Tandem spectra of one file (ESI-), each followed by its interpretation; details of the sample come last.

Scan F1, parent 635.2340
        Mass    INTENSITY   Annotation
      57.034          4.5     C3H5O-
      59.014         58.1    C2H3O2-
      60.993          9.8      CHO3-
      61.988          4.5
      71.014          4.3    C3H3O2-
      73.029         21.6    C3H5O2-
      85.030          2.2
      87.009          4.6    C3H3O3-
      88.988         56.8     C2HO4-
      89.024         13.9    C3H5O3-
     101.024          2.2
     135.118          2.6
     150.068          2.2
     161.097          3.4
     161.133         11.7    C12H17-
     163.040          2.3
     163.112          4.9
     187.112          5.0
     205.123         29.3  C13H17O2-
     206.128          2.0
     207.103         10.1  C12H15O3-
     223.134         22.9  C13H19O3-
     249.112          6.0
     263.128          4.7
     267.124         33.1
     535.218        100.0
     536.222         12.4
Interpretation: Ion formula probably C31H39O14-. Energy setting: 27.5.

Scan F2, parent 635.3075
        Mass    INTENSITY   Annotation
      59.014         69.1    C2H3O2-
      61.988          2.0
      83.014          2.2
      97.066          2.3
     123.045          2.9
     125.097          4.2    C8H13O-
     137.097          2.4
     163.113          4.6   C11H15O-
     185.118          6.1  C10H17O3-
     191.144          4.1   C13H19O-
     207.102          2.8
     209.118         27.5  C12H17O3-
     225.113          3.4
     245.191          9.6
     289.181         32.4  C18H25O3-
     307.191        100.0
     308.195          6.9
Interpretation: Ion formula probably C33H47O12-. Energy setting: 27.5.

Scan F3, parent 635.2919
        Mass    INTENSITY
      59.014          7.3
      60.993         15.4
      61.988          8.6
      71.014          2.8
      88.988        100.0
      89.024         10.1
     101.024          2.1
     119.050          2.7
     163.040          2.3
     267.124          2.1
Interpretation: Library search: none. Formula: undetermined. Small ions: 89.024 C3H5O3-, 59.014 C2H3O2-. Energy setting: 27.5.

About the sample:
Study organism: Bletilla striata
Mass spectrometer: Q Exactive
Data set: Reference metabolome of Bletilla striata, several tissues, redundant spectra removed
